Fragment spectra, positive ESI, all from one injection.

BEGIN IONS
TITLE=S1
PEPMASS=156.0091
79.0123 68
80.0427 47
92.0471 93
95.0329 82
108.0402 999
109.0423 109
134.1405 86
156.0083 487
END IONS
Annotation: The ion is C9H2NO2+. Possibly formed in the source. Some main peaks are unassigned, so the spectrum may be mixed. RT 2.6 min.

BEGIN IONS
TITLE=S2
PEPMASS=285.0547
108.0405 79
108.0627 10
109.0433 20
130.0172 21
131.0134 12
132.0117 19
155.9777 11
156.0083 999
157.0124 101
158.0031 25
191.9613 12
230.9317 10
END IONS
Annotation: Ranked ion formulas (unconfirmed): C11H13N2O5S+, score 0.17. RT 2.7 min.

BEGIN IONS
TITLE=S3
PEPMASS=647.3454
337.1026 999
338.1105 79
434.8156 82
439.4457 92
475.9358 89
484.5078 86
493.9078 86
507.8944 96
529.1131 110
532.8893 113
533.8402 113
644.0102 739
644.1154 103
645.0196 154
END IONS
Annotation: Tentative composition C34H48N4NaO7+. Another ion of the same compound would help confirm this. RT 3.1 min.

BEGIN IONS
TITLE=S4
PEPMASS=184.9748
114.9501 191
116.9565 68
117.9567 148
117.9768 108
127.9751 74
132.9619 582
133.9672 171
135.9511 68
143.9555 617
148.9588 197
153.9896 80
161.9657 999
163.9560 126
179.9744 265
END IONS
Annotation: Likely inorganic or metal-containing ion. (p = 0.80). RT 7.1 min.

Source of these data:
Instrument: maXis
Run type: blank
Study: DrugMetabolism
